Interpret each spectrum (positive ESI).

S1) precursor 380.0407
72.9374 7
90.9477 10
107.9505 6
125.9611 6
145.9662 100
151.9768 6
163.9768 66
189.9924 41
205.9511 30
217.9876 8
Reads as inorganic or metal-containing ion. Confidence 0.80. Retention time: 2.4 min.

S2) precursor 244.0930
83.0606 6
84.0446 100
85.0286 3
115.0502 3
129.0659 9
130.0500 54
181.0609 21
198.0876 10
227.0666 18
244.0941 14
[M+H]+ of C9H13N3O5, probably gamma-Glutamyl-beta-cyanoalanine, N#CCC(NC(=O)CCC(N)C(=O)O)C(=O)O. Class: Carboxylic acids and derivatives. Confidence 0.74. Retention time: 2.4 min.
Chance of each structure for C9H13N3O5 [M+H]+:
gamma-Glutamyl-beta-cyanoalanine, N#CCC(NC(=O)CCC(N)C(=O)O)C(=O)O 0.74
none of these 0.26
Annotated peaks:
83.0606 C4H7N2+
84.0446 C4H6NO+
129.0659 C5H9N2O2+
130.0500 C5H8NO3+
181.0609 C8H9N2O3+ (CH5NO2 lost)
198.0876 C8H12N3O3+ (CH2O2 lost)
227.0666 C9H11N2O5+ (NH3 lost)
244.0941 C9H14N3O5+ precursor

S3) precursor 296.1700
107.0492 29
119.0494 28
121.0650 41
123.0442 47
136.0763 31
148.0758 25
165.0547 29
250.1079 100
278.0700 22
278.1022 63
Fragments with one fitting formula: 136.0763 C8H10NO+, 123.0442 C7H7O2+, 121.0650 C8H9O+. Retention time: 2.4 min.

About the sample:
Source: Solanum lycopersicum
MS platform: Q Exactive
Study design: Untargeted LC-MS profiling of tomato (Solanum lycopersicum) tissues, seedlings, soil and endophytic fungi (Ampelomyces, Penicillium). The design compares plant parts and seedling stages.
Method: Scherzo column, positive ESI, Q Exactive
Material: Locular Tissue
Extract: methanol-water (1:1)
Data set: Tomato Endophyte Positive Mode
